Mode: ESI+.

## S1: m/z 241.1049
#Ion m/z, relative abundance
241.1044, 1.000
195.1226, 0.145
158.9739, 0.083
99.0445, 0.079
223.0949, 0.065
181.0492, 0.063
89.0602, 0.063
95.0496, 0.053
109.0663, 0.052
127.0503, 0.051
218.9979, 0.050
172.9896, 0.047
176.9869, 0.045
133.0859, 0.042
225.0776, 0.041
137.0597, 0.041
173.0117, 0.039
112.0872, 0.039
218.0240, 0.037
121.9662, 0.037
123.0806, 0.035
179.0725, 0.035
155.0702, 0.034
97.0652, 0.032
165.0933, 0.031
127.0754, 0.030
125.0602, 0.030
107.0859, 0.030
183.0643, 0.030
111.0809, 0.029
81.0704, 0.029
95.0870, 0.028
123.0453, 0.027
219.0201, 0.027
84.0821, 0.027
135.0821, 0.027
Precursor loses H2O to 223.0949. Low-mass fragments fit 127.0754 C7H11O2+, 112.0872 C5H10N3+, 111.0809 C7H11O+, 99.0445 C5H7O2+, 97.0652 C6H9O+, 89.0602 C4H9O2+, 81.0704 C6H9+. Commonly read as 89.0602 (polyethylene glycol unit), though other structures fit. tR 35 s.

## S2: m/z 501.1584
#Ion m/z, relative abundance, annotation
501.1576, 1.000, precursor
317.0841, 0.176, C11H18NaO9+
206.0548, 0.042, C9H11NaO4+•
137.0598, 0.038, C8H9O2+
369.1155, 0.035, C15H22NaO9+
140.0700, 0.033, 
207.0631, 0.033, C9H12NaO4+
318.0919, 0.017, 
229.0718, 0.016, 
341.0881, 0.007, 
441.1454, 0.005, 
127.0383, 0.005, 
225.1124, 0.005, 
461.7551, 0.005, 
241.1069, 0.005, 
Tentatively COc1cc(OC)c(OC2OC(COC3OCC(O)(CO)C3O)C(O)C(O)C2O)c(OC)c1 or a related isomer (C20H30O13, [M+Na]+). Class: Organooxygen compounds. tR 42 s.

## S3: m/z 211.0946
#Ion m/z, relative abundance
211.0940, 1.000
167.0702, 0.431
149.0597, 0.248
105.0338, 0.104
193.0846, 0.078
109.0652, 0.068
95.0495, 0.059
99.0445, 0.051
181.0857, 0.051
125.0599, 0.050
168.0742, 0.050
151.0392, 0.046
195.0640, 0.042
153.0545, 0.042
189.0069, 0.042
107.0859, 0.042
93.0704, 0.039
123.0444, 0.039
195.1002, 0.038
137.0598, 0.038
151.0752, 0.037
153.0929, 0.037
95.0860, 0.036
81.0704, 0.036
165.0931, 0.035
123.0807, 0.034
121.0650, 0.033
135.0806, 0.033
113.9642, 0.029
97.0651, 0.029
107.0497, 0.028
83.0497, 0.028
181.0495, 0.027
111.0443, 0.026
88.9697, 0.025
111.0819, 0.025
Ion formula probably C9H16NaO4+. This scan alone may not settle the call. tR 40 s.

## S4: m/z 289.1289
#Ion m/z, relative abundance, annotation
289.1288, 1.000, precursor
230.0809, 0.590, C13H12NO3+
139.0390, 0.419, C7H7O3+
123.0443, 0.194, C7H7O2+
135.0458, 0.158, 
212.0738, 0.125, 
86.0979, 0.107, 
231.0844, 0.105, 
176.1182, 0.099, C10H14N3+
127.0407, 0.091, C9H5N+•
271.1178, 0.083, 
151.0390, 0.068, C8H7O3+
165.0572, 0.066, C12H7N+•
111.0447, 0.060, C6H7O2+
95.0506, 0.053, 
99.0455, 0.053, 
85.0299, 0.051, 
267.0632, 0.049, 
173.1311, 0.047, 
147.0461, 0.044, 
153.0930, 0.039, 
187.1468, 0.038, 
109.0664, 0.036, 
121.9677, 0.035, 
137.0615, 0.034, 
173.0144, 0.034, 
95.0869, 0.034, 
163.0409, 0.033, 
244.1107, 0.030, 
95.0617, 0.030, 
85.0660, 0.030, 
230.0605, 0.029, 
167.0712, 0.023, 
127.0765, 0.022, 
185.1678, 0.020, 
217.0180, 0.020, 
C14H17N4O3+; most likely C14H16N4O3 as [M+H]+. No structure assigned. This scan alone may not settle the call. tR 36 s.

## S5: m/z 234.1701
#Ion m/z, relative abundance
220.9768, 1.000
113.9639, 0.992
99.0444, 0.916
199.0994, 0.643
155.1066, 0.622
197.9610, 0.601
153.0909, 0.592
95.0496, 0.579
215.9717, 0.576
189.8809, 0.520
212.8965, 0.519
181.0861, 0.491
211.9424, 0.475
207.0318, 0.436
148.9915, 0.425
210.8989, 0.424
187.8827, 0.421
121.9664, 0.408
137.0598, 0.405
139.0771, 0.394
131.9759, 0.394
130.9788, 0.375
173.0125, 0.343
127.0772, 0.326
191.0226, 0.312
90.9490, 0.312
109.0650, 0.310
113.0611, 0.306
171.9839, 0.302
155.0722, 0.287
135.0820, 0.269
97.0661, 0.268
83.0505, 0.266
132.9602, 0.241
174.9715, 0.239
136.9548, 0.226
Ion formula probably C11H24NO4+. This scan alone may not settle the call. Much of the strong signal is not assigned to this ion. tR 35 s.

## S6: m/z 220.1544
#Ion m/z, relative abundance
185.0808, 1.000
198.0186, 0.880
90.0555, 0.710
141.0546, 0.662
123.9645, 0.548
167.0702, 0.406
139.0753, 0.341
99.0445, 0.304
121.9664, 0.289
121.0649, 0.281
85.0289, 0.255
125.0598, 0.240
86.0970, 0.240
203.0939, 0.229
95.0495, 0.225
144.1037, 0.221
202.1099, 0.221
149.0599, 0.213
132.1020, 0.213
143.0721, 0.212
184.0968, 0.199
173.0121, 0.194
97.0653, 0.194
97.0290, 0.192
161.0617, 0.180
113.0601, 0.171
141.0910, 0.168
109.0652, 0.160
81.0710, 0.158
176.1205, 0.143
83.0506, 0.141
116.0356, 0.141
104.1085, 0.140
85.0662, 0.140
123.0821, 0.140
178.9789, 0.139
Ion formula probably C10H22NO4+. This scan alone may not settle the call. Much of the strong signal is not assigned to this ion. tR 34 s.

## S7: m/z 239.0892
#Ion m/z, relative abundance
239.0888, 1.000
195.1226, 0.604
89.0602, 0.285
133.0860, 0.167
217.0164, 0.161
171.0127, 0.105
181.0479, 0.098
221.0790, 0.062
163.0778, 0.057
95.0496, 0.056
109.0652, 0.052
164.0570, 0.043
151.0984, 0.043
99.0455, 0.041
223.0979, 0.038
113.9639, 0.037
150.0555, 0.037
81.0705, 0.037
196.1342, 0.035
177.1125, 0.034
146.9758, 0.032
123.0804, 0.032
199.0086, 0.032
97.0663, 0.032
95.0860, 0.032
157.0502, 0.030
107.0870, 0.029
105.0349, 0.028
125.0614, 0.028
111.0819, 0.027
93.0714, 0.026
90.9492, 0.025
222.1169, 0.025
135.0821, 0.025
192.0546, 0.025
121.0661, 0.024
Ion formula probably C10H16NaO5+. This scan alone may not settle the call. tR 38 s.

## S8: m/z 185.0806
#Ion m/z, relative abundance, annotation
102.0917, 1.000, 
141.0909, 0.292, C8H13O2+
125.0598, 0.280, C7H9O2+
109.0651, 0.275, C7H9O+
81.0704, 0.243, C6H9+
97.0652, 0.164, C6H9O+
185.0799, 0.155, precursor
117.9800, 0.154, 
98.0605, 0.148, 
123.0806, 0.148, 
121.0649, 0.144, C8H9O+
139.0753, 0.141, C8H11O2+
127.0755, 0.140, C7H11O2+
95.0859, 0.140, C7H11+
99.0808, 0.136, C6H11O+
153.0545, 0.133, C8H9O3+
166.0859, 0.113, 
167.0702, 0.112, C9H11O3+
95.0495, 0.102, C6H7O+
125.0962, 0.102, 
93.0704, 0.100, C7H9+
149.0596, 0.100, C9H9O2+
85.0654, 0.098, C5H9O+
116.9722, 0.096, 
111.0807, 0.094, C7H11O+
103.0949, 0.094, 
169.0858, 0.091, 
107.0859, 0.089, C8H11+
113.0963, 0.089, C7H13O+
167.1067, 0.088, 
79.0548, 0.086, C6H7+
163.9400, 0.080, 
181.9507, 0.078, 
151.0756, 0.077, 
85.0290, 0.073, C4H5O2+
87.0446, 0.070, C4H7O2+
C9H13O4+; most likely C9H12O4 as [M+H]+. No structure assigned. tR 41 s.
Chance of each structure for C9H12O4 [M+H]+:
  Vanylglycol, COc1cc(C(O)CO)ccc1O 16%
  other 84%

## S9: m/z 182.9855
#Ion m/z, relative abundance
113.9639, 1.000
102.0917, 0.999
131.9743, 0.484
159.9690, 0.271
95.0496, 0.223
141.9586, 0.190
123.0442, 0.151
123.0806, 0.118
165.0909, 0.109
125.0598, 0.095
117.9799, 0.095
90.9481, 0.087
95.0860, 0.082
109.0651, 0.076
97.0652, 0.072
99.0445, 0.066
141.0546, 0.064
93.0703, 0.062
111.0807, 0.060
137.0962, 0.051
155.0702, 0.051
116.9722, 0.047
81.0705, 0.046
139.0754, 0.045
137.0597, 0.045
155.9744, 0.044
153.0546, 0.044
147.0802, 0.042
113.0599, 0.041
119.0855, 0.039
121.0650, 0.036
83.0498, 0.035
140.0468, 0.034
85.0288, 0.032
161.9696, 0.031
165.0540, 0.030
Reads as iron adduct ion (FeC5H7N2O2+). tR 34 s.

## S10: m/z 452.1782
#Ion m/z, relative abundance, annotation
271.1187, 1.000, C13H19O6+
139.0390, 0.444, C7H7O3+
272.1223, 0.439, 
141.0546, 0.394, C7H9O3+
115.0393, 0.306, C5H7O3+
97.0288, 0.279, C5H5O2+
85.0289, 0.260, C4H5O2+
123.0443, 0.246, C7H7O2+
133.0497, 0.226, C5H9O4+
165.0545, 0.222, C9H9O3+
291.0858, 0.158, C15H15O6+
109.0299, 0.154, 
87.0455, 0.109, 
145.0494, 0.101, C6H9O4+
147.0443, 0.084, C9H7O2+
127.0389, 0.077, C6H7O3+
207.0653, 0.075, C11H11O4+
201.0220, 0.075, 
237.0757, 0.075, C12H13O5+
289.1344, 0.067, 
150.0780, 0.063, 
219.0686, 0.059, 
271.0913, 0.055, 
177.0568, 0.050, 
230.0847, 0.044, 
273.1295, 0.044, 
228.1160, 0.038, 
267.0882, 0.029, 
142.0593, 0.026, 
447.3537, 0.024, 
166.0881, 0.024, 
163.0408, 0.022, 
81.0347, 0.022, 
140.0690, 0.020, 
Tentatively COc1cc(OC2OC(COC3OCC(O)(CO)C3O)C(O)C(O)C2O)ccc1O or a related isomer (C18H26O12, [M+NH4]+). tR 36 s.

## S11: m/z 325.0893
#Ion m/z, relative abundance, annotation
325.0893, 1.000, precursor
192.0766, 0.961, 
193.0802, 0.223, 
184.0732, 0.104, C9H12O4+•
194.0932, 0.088, 
104.1073, 0.086, 
150.0660, 0.058, 
85.0290, 0.050, C4H5O2+
194.0558, 0.035, 
196.9869, 0.032, 
176.0815, 0.031, 
99.0444, 0.024, 
185.0418, 0.021, 
145.0493, 0.020, 
Ion formula probably C13H18NaO8+. tR 33 s.

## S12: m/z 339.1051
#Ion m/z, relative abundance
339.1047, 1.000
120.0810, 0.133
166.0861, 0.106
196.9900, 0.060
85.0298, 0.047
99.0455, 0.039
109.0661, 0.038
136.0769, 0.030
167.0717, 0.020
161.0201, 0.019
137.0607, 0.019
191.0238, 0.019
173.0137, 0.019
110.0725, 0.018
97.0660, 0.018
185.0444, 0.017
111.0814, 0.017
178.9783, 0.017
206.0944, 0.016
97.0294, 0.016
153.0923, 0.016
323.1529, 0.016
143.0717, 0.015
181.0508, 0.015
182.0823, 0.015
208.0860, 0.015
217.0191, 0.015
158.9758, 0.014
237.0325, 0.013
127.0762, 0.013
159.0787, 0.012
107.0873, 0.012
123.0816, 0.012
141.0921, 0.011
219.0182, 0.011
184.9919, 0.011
Low-mass fragments fit 120.0810 C8H10N+. Commonly read as 120.0810 (phenylalanine immonium), though other structures fit. tR 35 s.

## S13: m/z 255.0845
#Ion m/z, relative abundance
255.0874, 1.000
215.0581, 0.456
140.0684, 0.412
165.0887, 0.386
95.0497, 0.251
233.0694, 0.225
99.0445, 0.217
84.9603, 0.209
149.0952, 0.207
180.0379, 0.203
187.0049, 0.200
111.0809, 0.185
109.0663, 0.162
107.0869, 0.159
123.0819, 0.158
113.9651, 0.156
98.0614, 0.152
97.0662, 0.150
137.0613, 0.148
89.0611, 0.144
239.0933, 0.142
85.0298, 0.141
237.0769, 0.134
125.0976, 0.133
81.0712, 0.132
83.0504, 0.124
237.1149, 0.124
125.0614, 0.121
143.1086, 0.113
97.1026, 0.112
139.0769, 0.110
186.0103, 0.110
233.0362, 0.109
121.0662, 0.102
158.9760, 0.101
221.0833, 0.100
Low-mass fragments fit 111.0809 C7H11O+, 99.0445 C5H7O2+, 95.0497 C6H7O+. tR 41 s.

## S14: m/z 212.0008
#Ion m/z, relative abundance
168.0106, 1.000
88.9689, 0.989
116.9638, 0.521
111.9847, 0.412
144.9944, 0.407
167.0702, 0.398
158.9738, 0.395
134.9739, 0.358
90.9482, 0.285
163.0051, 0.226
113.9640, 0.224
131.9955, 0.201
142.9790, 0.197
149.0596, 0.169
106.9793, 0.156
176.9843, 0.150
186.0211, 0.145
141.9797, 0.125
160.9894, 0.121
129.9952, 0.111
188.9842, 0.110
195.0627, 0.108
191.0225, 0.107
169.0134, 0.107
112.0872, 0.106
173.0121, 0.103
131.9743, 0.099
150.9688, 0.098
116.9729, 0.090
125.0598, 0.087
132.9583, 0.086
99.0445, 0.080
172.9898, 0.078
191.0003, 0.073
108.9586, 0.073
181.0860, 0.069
Reads as iron adduct ion (FeC7H10NO3+). tR 33 s.

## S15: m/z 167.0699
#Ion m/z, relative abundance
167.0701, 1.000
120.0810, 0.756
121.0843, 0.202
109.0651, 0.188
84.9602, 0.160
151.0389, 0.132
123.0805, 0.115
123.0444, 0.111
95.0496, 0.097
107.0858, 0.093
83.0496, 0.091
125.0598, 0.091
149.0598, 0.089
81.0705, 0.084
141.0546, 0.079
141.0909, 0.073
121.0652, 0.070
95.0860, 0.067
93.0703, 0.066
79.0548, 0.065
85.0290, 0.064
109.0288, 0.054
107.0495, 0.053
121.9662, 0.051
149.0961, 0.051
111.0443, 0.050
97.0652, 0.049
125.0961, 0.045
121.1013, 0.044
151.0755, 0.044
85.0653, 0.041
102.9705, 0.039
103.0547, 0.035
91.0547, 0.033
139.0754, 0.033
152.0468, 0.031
Precursor loses H2O to 149.0598, C2H2O to 125.0598, C3H2O3 to 81.0705. Low-mass fragments fit 141.0546 C7H9O3+, 125.0598 C7H9O2+, 123.0444 C7H7O2+, 121.0652 C8H9O+, 111.0443 C6H7O2+, 109.0651 C7H9O+, 109.0288 C6H5O2+, 107.0858 C8H11+, 107.0495 C7H7O+, 97.0652 C6H9O+, 95.0860 C7H11+, 95.0496 C6H7O+, 93.0703 C7H9+, 85.0653 C5H9O+, 85.0290 C4H5O2+, 83.0496 C5H7O+, 81.0705 C6H9+, 79.0548 C6H7+. tR 39 s.

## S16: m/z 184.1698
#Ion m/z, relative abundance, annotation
102.0917, 1.000, C5H12NO+
184.1695, 0.199, precursor
98.0605, 0.134, C5H8NO+
125.0599, 0.127, 
166.0858, 0.109, 
117.9800, 0.098, 
109.0651, 0.086, 
139.0754, 0.069, 
97.0652, 0.067, C6H9O+
153.0547, 0.065, 
121.0650, 0.062, 
103.0950, 0.061, 
138.0911, 0.056, 
167.0701, 0.053, 
87.0446, 0.052, 
149.0596, 0.050, 
95.0496, 0.050, C6H7O+
111.0807, 0.048, C7H11O+
125.0962, 0.046, 
85.0653, 0.046, C5H9O+
167.1066, 0.046, 
116.9722, 0.045, 
93.0703, 0.042, C7H9+
95.0860, 0.039, 
107.0859, 0.036, 
113.0965, 0.035, 
141.0547, 0.034, 
81.0705, 0.031, 
79.0548, 0.031, 
113.9638, 0.029, 
114.9565, 0.028, 
85.0290, 0.028, 
155.1066, 0.028, 
84.0814, 0.027, 
127.0754, 0.026, 
161.9700, 0.025, 
C11H22NO+; most likely C11H21NO as [M+H]+. No structure assigned. tR 40 s.

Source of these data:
Listed for the study as a whole: Homo sapiens, environmental samples
Mass spectrometer: Orbitrap (Q-Exactive)
Preparation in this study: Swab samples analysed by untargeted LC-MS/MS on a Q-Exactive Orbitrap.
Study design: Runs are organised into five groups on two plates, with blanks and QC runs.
This injection: material: swab
Repository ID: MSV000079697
